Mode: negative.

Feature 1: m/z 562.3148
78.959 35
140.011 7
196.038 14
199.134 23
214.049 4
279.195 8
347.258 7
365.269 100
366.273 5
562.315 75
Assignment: Ion C27H49NO9P-, likely [M-H]- of C27H50NO9P; structure open. Collision energy 27.5.

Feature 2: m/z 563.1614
59.014 20 C2H3O2-
71.014 10 C3H3O2-
72.993 19 C2HO3-
87.009 24 C3H3O3-
89.024 33 C3H5O3-
117.019 13 C4H5O4-
133.014 28 C4H5O5-
145.014 12 C5H5O5-
173.009 24 C6H5O6-
179.071 10 C10H11O3-
194.059 11 C10H10O4-•
209.082 18 C11H13O4-
221.030 9 C7H9O8-
221.065 14
265.071 14
277.071 22 C14H13O6-
337.092 22
563.161 100 C23H31O16- precursor
Assignment: Ion C23H31O16-, likely [M-H]- of C23H32O16; structure open. Collision energy 27.5.

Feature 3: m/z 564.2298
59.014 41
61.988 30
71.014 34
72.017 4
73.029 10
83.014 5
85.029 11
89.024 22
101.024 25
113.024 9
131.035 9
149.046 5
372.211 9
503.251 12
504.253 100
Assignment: By mass alone: 149.046 C5H9O5-, 131.035 C5H7O4-, 113.024 C5H5O3-, 101.024 C4H5O3-, 89.024 C3H5O3-, 85.029 C4H5O2-, 83.014 C4H3O2-, 73.029 C3H5O2-, 71.014 C3H3O2-, 59.014 C2H3O2-. Possible markers: 89.024 (lactate). Ranked ion formulas (unconfirmed): C28H40NO7P2- 0.09. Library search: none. Collision energy 27.5.

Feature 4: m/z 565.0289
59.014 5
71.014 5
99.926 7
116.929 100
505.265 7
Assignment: Reads as inorganic or metal-containing ion. Collision energy 27.5.

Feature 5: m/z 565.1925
59.014 20 C2H3O2-
61.988 19
71.014 14 C3H3O2-
89.024 14 C3H5O3-
101.024 11 C4H5O3-
116.929 100
161.025 19 C9H5O3-
162.032 11 C9H6O3-•
177.056 9 C10H9O3-
190.064 10
208.074 11 C11H12O4-•
298.085 13 C17H14O5-•
313.108 23 C18H17O5-
328.131 13 C19H20O5-•
359.150 62 C20H23O6-
403.140 13 C21H23O8-
505.266 15
565.191 45 C27H33O13- precursor
Assignment: Best ion formula, uncertain: C27H33O13-. Collision energy 27.5.

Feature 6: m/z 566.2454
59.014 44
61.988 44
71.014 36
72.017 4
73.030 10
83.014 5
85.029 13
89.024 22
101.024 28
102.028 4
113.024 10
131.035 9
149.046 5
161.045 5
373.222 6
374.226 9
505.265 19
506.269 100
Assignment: By mass alone: 131.035 C5H7O4-, 113.024 C5H5O3-, 101.024 C4H5O3-, 89.024 C3H5O3-, 85.029 C4H5O2-, 83.014 C4H3O2-, 73.030 C3H5O2-, 71.014 C3H3O2-, 59.014 C2H3O2-. Possible markers: 89.024 (lactate). Ranked ion formulas (unconfirmed): C28H42NO7P2- 0.09. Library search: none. Collision energy 27.5.

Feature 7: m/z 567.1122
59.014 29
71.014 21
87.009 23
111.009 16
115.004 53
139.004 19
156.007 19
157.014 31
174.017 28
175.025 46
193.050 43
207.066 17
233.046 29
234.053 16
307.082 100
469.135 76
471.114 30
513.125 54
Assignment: Losses from the precursor: H3PO4 to 469.135. By mass alone: 115.004 C4H3O4-, 111.009 C5H3O3-, 87.009 C3H3O3-, 71.014 C3H3O2-, 59.014 C2H3O2-. Formula: undetermined. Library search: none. Collision energy 27.5.

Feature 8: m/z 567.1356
59.014 4 C2H3O2-
71.014 5 C3H3O2-
93.035 40 C6H5O-
101.025 3 C4H5O3-
108.022 42 C6H4O2-•
109.030 10 C6H5O2-
137.024 58 C7H5O3-
152.012 81 C7H4O4-•
153.020 4 C7H5O4-
191.056 4 C7H11O6-
429.103 5 C18H21O12-
447.114 11 C18H23O13-
567.135 100 C25H27O15- precursor
Assignment: [M-H]- of C25H28O15; a weak lead is O=C(OCC1(O)COC(OC2C(Oc3ccc(O)c(C(=O)O)c3)OC(CO)C(O)C2O)C1O)c1ccc(O)cc1 or something close to it. Collision energy 27.5.
Candidates for C25H28O15 [M-H]-, with the chance of each: O=C(OCC1(O)COC(OC2C(Oc3ccc(O)c(C(=O)O)c3)OC(CO)C(O)C2O)C1O)c1ccc(O)cc1, p=0.53; not listed, p=0.47

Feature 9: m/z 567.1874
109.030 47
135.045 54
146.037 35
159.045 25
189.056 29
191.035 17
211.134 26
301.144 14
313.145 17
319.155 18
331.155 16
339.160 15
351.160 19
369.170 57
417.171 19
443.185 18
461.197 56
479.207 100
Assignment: By mass alone: 109.030 C6H5O2-. Formula: undetermined. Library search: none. Collision energy 27.5.

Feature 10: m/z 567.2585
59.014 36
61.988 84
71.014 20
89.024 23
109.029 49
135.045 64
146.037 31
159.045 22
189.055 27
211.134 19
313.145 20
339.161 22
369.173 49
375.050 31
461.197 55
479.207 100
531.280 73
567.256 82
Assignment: By mass alone: 109.029 C6H5O2-, 89.024 C3H5O3-, 71.014 C3H3O2-, 59.014 C2H3O2-. Possible markers: 89.024 (lactate). Formula: undetermined. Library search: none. Collision energy 27.5.

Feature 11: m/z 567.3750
59.014 72 C2H3O2-
61.988 28
71.014 24 C3H3O2-
73.029 10 C3H5O2-
83.014 4 C4H3O2-
85.030 13 C4H5O2-
89.025 9 C3H5O3-
101.024 21 C4H5O3-
113.025 12 C5H5O3-
161.025 5 C9H5O3-
161.045 9 C6H9O5-
345.301 8 C20H41O4-
507.354 100 C26H51O9- (C2H4O2 lost)
508.357 5
Assignment: Best ion formula, uncertain: C28H55O11-. Collision energy 27.5.

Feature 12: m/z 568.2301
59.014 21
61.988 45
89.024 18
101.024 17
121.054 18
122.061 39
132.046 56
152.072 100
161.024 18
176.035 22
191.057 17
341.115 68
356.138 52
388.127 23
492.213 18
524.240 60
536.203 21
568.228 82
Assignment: Losses from the precursor: CO2 to 524.240. By mass alone: 152.072 C8H10NO2-, 122.061 C7H8NO-, 101.024 C4H5O3-, 89.024 C3H5O3-, 59.014 C2H3O2-. Possible markers: 89.024 (lactate). Ranked ion formulas (unconfirmed): C29H34N3O9- 0.43. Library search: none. Collision energy 27.5.

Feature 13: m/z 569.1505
71.014 3 C3H3O2-
101.024 2 C4H5O3-
107.014 4
108.022 8 C6H4O2-•
122.038 3
123.045 10 C7H7O2-
125.024 2 C6H5O3-
150.032 27 C8H6O3-•
151.004 4
152.012 14 C7H4O4-•
153.020 3 C7H5O4-
153.055 2 C8H9O3-
165.056 34 C9H9O3-
167.035 25 C8H7O4-
211.025 3 C9H7O6-
296.054 2
311.077 5 C14H15O8-
569.151 100 C25H29O15- precursor
Assignment: Best ion formula, uncertain: C25H29O15-. Collision energy 27.5.

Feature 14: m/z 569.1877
59.014 66 C2H3O2-
71.014 36 C3H3O2-
89.024 48 C3H5O3-
99.926 7
101.024 19 C4H5O3-
113.024 15 C5H5O3-
116.929 100
119.035 20 C4H7O4-
135.045 18 C8H7O2-
161.025 21 C9H5O3-
162.032 18 C9H6O3-•
177.056 22 C10H9O3-
179.035 25 C9H7O4-
179.056 12 C6H11O6-
221.045 11 C11H9O5-
251.056 14 C12H11O6-
281.067 19 C13H13O7-
341.088 19 C15H17O9-
Assignment: The ion is C26H33O14-. Collision energy 27.5.

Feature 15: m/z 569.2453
59.014 49 C2H3O2-
71.014 37 C3H3O2-
73.029 12 C3H5O2-
85.030 18 C4H5O2-
89.024 24 C3H5O3-
101.024 36 C4H5O3-
113.024 15 C5H5O3-
119.035 7 C4H7O4-
161.046 8 C6H9O5-
179.056 7 C6H11O6-
191.056 42 C7H11O6-
209.118 11 C12H17O3-
227.129 7 C12H19O4-
341.109 14 C12H21O11-
347.171 100 C16H27O8-
457.113 7
509.224 18 C22H37O13- (C2H4O2 lost)
523.275 27
Assignment: Best ion formula, uncertain: C24H41O15-. Collision energy 27.5.

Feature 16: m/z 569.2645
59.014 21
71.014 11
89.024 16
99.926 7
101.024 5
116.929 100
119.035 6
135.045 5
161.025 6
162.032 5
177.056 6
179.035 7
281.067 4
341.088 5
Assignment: By mass alone: 119.035 C4H7O4-, 101.024 C4H5O3-, 89.024 C3H5O3-, 71.014 C3H3O2-, 59.014 C2H3O2-. Possible markers: 89.024 (lactate). Formula: undetermined. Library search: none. Collision energy 27.5.

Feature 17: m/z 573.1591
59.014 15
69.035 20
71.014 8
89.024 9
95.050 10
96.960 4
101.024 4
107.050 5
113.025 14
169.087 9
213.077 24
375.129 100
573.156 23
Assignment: By mass alone: 113.025 C5H5O3-, 95.050 C6H7O-, 89.024 C3H5O3-, 71.014 C3H3O2-, 69.035 C4H5O-, 59.014 C2H3O2-. Formula: undetermined. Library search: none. Collision energy 27.5.

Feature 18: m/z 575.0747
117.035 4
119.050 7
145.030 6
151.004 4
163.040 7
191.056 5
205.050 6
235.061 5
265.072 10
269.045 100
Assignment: Formula: undetermined. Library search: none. Collision energy 27.5.

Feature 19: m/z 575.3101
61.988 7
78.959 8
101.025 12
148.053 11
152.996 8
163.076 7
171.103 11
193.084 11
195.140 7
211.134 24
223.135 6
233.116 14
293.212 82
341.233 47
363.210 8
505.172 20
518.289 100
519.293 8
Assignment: By mass alone: 171.103 C9H15O3-, 101.025 C4H5O3-. Formula: undetermined. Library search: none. Collision energy 27.5.

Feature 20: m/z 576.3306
59.014 20 C2H3O2-
78.959 7 O3P-
277.217 100 C18H29O2-
502.294 39 C25H45NO7P- (C3H6O2 lost)
Assignment: Ion C28H51NO9P-, likely [M+CH3COO]- of C26H48NO7P; structure open. Likely class: Glycerophospholipids. Collision energy 27.5.

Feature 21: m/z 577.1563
161.024 5 C9H5O3-
269.045 100 C15H9O5-
577.154 6 C27H29O14- precursor
Assignment: [M-H]- of C27H30O14; a weak lead is Rhoifolin, CC1OC(OC2C(Oc3cc(O)c4c(=O)cc(-c5ccc(O)cc5)oc4c3)OC(CO)C(O)C2O)C(O)C(O)C1O or something close to it. Likely class: Flavonoids. Collision energy 27.5.
Candidates for C27H30O14 [M-H]-, with the chance of each: Rhoifolin, CC1OC(OC2C(Oc3cc(O)c4c(=O)cc(-c5ccc(O)cc5)oc4c3)OC(CO)C(O)C2O)C(O)C(O)C1O, p=0.58; Isorhoifolin, CC1OC(OCC2OC(Oc3cc(O)c4c(=O)cc(-c5ccc(O)cc5)oc4c3)C(O)C(O)C2O)C(O)C(O)C1O, p=0.08; Apigenin 5-O-neohesperidoside, CC1OC(OC2C(Oc3cc(O)cc4oc(-c5ccc(O)cc5)cc(=O)c34)OC(CO)C(O)C2O)C(O)C(O)C1O, p=0.06; CC1OC(Oc2cc(O)c3c(=O)cc(-c4ccc(O)cc4)oc3c2)C(OC2OC(CO)C(O)C(O)C2O)C(O)C1O, p=0.03; not listed, p=0.25

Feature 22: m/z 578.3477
59.014 20 C2H3O2-
61.988 67
63.993 7
71.014 8 C3H3O2-
78.959 6 O3P-
78.986 6
79.957 11
80.965 75
94.981 14
122.976 6
148.991 5
152.986 6
164.986 11
225.008 13
279.233 100 C18H31O2-
504.310 32 C25H47NO7P- (C3H6O2 lost)
Assignment: Best ion formula, uncertain: C28H53NO9P-. Collision energy 27.5.

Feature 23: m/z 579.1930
59.014 34 C2H3O2-
67.019 8 C4H3O-
71.014 32 C3H3O2-
85.030 15 C4H5O2-
89.025 31 C3H5O3-
95.014 28 C5H3O2-
99.009 9 C4H3O3-
101.024 25 C4H5O3-
113.024 10 C5H5O3-
127.040 23 C6H7O3-
129.019 10 C5H5O4-
149.046 10 C5H9O5-
155.035 82 C7H7O4-
175.061 21 C7H11O5-
191.056 10 C7H11O6-
347.098 24 C14H19O10-
519.244 77
579.193 100 C24H35O16- precursor
Assignment: Ion C24H35O16-, likely [M-H]- of C24H36O16; structure open. Collision energy 27.5.

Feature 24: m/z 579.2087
59.014 100 C2H3O2-
71.014 9 C3H3O2-
89.025 10 C3H5O3-
101.025 6 C4H5O3-
149.045 7 C5H9O5-
284.033 5
285.041 32 C15H9O6-
297.077 9 C17H13O5-
309.078 11 C18H13O5-
309.114 4 C19H17O4-
312.100 8
324.100 11
327.124 39 C19H19O5-
339.124 37 C20H19O5-
417.155 5 C22H25O8-
519.245 16
Assignment: Likely Dehydrodiconiferyl alcohol 4-O-beta-D-glucopyranoside, COc1cc(C2Oc3c(OC)cc(C=CCO)cc3C2CO)ccc1OC1OC(CO)C(O)C(O)C1O or a close isomer (C26H32O11, [M+CH3COO]-). Collision energy 27.5.
Candidates for C26H32O11 [M+CH3COO]-, with the chance of each: Dehydrodiconiferyl alcohol 4-O-beta-D-glucopyranoside, COc1cc(C2Oc3c(OC)cc(C=CCO)cc3C2CO)ccc1OC1OC(CO)C(O)C(O)C1O, p=0.35; COc1cc(C2Oc3c(OC)cc(C=CCO)cc3C2COC2OC(CO)C(O)C(O)C2O)ccc1O, p=0.10; COc1cc(C2Oc3c(OC)cc(C=CCOC4OC(CO)C(O)C(O)C4O)cc3C2CO)ccc1O, p=0.10; COc1cc(C2Oc3c(OC)cc(C4(O)CC4)cc3C2CO)ccc1OC1OC(CO)C(O)C(O)C1O, p=0.04; not listed, p=0.41

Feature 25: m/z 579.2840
71.014 8 C3H3O2-
78.959 5
78.986 5 CH3O2S-
79.957 11
80.965 58 HO3S-
94.981 14 CH3O3S-
96.960 88 HO4S-
122.976 6 C2H3O4S-
134.976 4 C3H3O4S-
148.991 6 C4H5O4S-
152.986 7 C3H5O5S-
164.986 10 C4H5O5S-
225.007 16 C6H9O7S-
245.043 4 C17H9S-
281.249 4 C18H33O2-
481.258 5
579.284 100 C27H47O11S- precursor
Assignment: Probably SQMG 18:2, C27H48O11S, as [M-H]-. Collision energy 27.5.
